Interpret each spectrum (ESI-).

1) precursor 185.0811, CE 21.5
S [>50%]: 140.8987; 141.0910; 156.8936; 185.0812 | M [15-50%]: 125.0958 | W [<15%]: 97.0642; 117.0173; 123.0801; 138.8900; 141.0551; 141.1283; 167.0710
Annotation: Neutral losses: CO2 to 141.0910. Formula: undetermined. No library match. The spectrum may be mixed. RT = 32.0 min

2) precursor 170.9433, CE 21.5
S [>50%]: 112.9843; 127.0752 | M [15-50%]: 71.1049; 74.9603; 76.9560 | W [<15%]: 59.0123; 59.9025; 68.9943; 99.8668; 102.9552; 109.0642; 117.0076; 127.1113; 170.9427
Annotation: Reads as inorganic or metal-containing ion. The spectrum may be mixed. RT = 32.0 min

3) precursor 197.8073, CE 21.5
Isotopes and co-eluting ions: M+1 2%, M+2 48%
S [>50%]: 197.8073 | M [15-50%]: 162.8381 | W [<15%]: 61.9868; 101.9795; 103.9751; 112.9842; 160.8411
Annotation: Reads as inorganic or metal-containing ion. RT = 32.0 min

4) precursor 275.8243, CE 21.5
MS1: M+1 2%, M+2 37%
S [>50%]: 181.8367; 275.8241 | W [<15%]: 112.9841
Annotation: Reads as inorganic or metal-containing ion. This scan alone may not settle the call. RT = 32.0 min

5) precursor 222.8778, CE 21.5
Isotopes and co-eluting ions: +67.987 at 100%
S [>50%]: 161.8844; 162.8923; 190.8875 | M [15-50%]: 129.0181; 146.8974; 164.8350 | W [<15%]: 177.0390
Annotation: Reads as inorganic or metal-containing ion. RT = 32.0 min

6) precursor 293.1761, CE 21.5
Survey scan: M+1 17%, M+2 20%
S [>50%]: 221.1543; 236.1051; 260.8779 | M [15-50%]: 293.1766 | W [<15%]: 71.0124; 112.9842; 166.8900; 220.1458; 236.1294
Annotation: C17H25O4-; most likely C17H26O4 as [M-H]-. No structure assigned. This scan alone may not settle the call. RT = 32.0 min.
Peak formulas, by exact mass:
- 220.1458 = C14H20O2-•
- 221.1543 = C14H21O2- (C3H4O2 lost)
- 236.1051 = C13H16O4-•
- 293.1766 = precursor

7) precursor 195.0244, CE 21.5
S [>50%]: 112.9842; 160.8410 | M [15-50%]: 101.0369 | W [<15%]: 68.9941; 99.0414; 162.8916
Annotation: Reads as inorganic or metal-containing ion. The spectrum may be mixed. RT = 32.0 min

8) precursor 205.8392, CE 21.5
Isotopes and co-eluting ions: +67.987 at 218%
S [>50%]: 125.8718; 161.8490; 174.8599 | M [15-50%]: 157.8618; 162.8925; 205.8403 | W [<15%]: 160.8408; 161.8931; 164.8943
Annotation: Reads as inorganic or metal-containing ion. RT = 32.0 min

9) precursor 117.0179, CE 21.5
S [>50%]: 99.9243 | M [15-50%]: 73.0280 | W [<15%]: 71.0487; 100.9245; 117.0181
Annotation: Reads as inorganic or metal-containing ion. The spectrum may be mixed. RT = 32.1 min

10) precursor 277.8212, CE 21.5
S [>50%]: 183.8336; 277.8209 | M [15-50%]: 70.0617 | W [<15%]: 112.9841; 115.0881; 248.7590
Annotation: Reads as inorganic or metal-containing ion. RT = 32.1 min

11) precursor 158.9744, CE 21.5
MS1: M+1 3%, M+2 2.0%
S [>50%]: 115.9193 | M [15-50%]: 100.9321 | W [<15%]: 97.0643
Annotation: Reads as inorganic or metal-containing ion. RT = 32.1 min

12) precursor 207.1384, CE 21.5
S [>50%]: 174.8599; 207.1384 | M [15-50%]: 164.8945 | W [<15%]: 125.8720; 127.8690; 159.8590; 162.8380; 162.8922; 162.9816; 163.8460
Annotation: Reads as inorganic or metal-containing ion. The spectrum may be mixed. RT = 32.1 min

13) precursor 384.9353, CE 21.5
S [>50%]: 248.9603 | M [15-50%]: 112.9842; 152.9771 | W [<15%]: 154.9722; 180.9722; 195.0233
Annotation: Reads as inorganic or metal-containing ion. RT = 32.1 min

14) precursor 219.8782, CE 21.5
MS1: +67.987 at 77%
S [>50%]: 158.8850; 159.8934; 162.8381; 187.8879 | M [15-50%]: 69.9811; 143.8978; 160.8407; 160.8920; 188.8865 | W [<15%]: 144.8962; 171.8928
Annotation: Reads as inorganic or metal-containing ion. RT = 32.1 min

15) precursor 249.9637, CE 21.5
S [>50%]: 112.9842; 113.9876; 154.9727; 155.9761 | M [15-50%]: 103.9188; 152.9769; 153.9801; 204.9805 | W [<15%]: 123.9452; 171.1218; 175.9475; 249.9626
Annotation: Reads as inorganic or metal-containing ion. The spectrum may be mixed. RT = 32.1 min

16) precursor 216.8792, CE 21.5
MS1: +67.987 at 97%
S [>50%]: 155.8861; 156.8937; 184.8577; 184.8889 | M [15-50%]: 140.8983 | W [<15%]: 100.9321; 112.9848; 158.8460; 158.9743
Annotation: Reads as inorganic or metal-containing ion. RT = 32.1 min

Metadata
Sample origin: Solanum lycopersicum
MS platform: Thermo Q Exactive Plus Orbitrap
Material: roots
Method: C30 reversed phase, negative mode
Strain: Moneymaker
Extract: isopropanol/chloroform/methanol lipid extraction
Treatment: control (no waterlogging)
Sample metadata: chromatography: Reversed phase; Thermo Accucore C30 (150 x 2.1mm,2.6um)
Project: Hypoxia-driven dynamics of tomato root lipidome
